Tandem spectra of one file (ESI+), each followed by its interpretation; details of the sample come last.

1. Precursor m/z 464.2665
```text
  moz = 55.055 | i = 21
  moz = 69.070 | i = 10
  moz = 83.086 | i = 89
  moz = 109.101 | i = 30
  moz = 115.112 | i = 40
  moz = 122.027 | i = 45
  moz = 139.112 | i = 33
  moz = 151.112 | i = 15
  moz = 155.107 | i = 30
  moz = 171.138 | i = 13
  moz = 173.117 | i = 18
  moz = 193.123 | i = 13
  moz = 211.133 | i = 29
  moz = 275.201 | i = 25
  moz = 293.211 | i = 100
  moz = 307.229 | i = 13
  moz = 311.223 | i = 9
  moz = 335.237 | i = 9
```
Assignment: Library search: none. No formula scored well. Small ions: 173.117 C9H17O3+, 155.107 C9H15O2+, 151.112 C10H15O+, 139.112 C9H15O+, 115.112 C7H15O+, 109.101 C8H13+, 83.086 C6H11+, 69.070 C5H9+, 55.055 C4H7+. Retention 522 s.

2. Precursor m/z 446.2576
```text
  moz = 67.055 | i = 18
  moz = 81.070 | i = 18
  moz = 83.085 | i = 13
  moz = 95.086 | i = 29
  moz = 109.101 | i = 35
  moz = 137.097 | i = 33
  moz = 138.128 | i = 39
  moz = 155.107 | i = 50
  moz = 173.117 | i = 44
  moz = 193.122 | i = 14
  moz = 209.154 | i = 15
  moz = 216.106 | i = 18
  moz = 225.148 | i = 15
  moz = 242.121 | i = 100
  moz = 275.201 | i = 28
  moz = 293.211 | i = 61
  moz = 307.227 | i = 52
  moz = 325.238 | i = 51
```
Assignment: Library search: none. Candidate ion formulas, none certain: C22H40NO6S+ (100% of fragment height). Assuming C22H40NO6S+: fragments: 325.238 C19H33O4+, 307.227 C19H31O3+, 293.211 C18H29O3+, 275.201 C18H27O2+, 242.121 C12H20NO2S+, 225.148 C13H21O3+, 216.106 C10H18NO2S+, 209.154 C13H21O2+, 193.122 C12H17O2+, 173.117 C9H17O3+, 155.107 C9H15O2+, 138.128 C9H16N+, 137.097 C9H13O+, 109.101 C8H13+, 95.086 C7H11+, 83.085 C6H11+, 81.070 C6H9+, 67.055 C5H7+. Retention 529 s.

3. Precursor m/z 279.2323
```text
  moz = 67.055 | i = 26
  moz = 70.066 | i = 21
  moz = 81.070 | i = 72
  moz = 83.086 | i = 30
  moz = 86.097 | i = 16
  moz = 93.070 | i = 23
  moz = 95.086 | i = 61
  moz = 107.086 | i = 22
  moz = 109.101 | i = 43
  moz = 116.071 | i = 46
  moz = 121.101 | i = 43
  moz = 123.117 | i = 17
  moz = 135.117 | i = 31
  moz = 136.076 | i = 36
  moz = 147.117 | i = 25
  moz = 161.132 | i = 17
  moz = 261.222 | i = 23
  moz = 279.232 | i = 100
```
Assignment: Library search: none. No formula scored well. Mass differences fit H2O to 261.222. Small ions: 161.132 C12H17+, 147.117 C11H15+, 135.117 C10H15+, 123.117 C9H15+, 121.101 C9H13+, 109.101 C8H13+, 107.086 C8H11+, 95.086 C7H11+, 93.070 C7H9+, 86.097 C5H12N+, 83.086 C6H11+, 81.070 C6H9+, 70.066 C4H8N+, 67.055 C5H7+. Retention 538 s.

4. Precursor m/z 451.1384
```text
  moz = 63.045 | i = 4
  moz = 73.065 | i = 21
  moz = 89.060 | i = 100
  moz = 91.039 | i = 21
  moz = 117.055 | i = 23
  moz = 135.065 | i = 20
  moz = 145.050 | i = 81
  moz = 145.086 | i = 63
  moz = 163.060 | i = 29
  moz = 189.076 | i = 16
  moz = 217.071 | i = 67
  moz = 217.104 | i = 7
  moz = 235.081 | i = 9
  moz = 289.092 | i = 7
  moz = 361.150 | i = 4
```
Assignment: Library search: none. Candidate ion formulas, none certain: C25H23O8+ (91% of fragment height); C17H27N2O10S+ (95% of fragment height). Assuming C25H23O8+: main product ions: 235.081 C9H15O7+, 217.071 C9H13O6+, 189.076 C8H13O5+, 163.060 C6H11O5+, 145.086 C7H13O3+, 145.050 C6H9O4+, 135.065 C5H11O4+, 117.055 C5H9O3+, 91.039 C3H7O3+, 89.060 C4H9O2+, 73.065 C4H9O+, 63.045 C2H7O2+. Retention 540 s.

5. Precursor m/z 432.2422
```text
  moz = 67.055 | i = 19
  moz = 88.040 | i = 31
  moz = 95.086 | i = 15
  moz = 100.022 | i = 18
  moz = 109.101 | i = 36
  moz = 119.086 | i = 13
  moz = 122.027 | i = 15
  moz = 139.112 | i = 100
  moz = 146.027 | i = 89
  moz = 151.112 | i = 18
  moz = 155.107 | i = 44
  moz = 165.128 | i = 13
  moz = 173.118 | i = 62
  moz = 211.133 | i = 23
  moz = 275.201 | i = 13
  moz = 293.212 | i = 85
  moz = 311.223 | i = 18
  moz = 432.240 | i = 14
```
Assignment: Ion formula probably C21H38NO6S+. Another ion of the same compound would help confirm this. Confidence 0.70. Retention 542 s.
Peak assignments: m/z 67.055 C5H7+; m/z 88.040 C3H6NO2+; m/z 95.086 C7H11+; m/z 100.022 C4H6NS+; m/z 109.101 C8H13+; m/z 119.086 C9H11+; m/z 122.027 C3H8NO2S+; m/z 139.112 C9H15O+; m/z 146.027 C5H8NO2S+; m/z 151.112 C10H15O+; m/z 155.107 C9H15O2+; m/z 165.128 C11H17O+; m/z 173.118 C9H17O3+; m/z 211.133 C12H19O3+; m/z 275.201 C18H27O2+; m/z 293.212 C18H29O3+; m/z 311.223 C18H31O4+; m/z 432.240 C21H38NO6S+ precursor

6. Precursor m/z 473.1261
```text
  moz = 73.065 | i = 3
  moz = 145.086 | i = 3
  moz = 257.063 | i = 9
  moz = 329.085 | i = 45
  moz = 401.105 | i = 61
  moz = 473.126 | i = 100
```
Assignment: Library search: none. No formula scored well. Small ions: 145.086 C7H13O3+, 73.065 C4H9O+. Retention 544 s.

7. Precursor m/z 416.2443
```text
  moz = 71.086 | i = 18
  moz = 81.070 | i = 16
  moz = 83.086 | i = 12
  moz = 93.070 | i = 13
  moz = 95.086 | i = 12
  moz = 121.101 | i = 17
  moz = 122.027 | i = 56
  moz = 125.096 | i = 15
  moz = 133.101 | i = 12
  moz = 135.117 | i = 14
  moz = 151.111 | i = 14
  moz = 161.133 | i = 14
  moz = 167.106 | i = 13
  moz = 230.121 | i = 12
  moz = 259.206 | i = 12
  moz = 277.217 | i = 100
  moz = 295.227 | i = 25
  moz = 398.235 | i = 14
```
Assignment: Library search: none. Candidate ion formulas, none certain: C19H39NNaO5S+ (100% of fragment height). Small ions: 161.133 C12H17+, 135.117 C10H15+, 133.101 C10H13+, 121.101 C9H13+, 95.086 C7H11+, 93.070 C7H9+, 83.086 C6H11+, 81.070 C6H9+, 71.086 C5H11+. Retention 549 s.

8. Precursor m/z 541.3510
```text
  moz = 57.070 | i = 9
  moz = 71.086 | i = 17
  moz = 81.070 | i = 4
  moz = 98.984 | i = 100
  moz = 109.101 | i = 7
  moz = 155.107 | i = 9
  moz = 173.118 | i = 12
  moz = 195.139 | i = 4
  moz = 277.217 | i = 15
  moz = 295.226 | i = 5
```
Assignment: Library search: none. Candidate ion formulas, none certain: C26H54O9P+ (95% of fragment height); C31H50NaO6+ (95% of fragment height). Small ions: 173.118 C9H17O3+, 155.107 C9H15O2+, 109.101 C8H13+, 71.086 C5H11+, 57.070 C4H9+. Retention 552 s.

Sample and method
Source: Bacteroides thetaiotaomicron
Instrument: Q Exactive
Sample metadata: extract: C18 SPE, methanol-water (1:1); treatment: Pickles extract; method: C18 reverse phase, positive mode, Q Exactive; medium: PSB; time: 72 h; strain: VPI-5482
Dataset: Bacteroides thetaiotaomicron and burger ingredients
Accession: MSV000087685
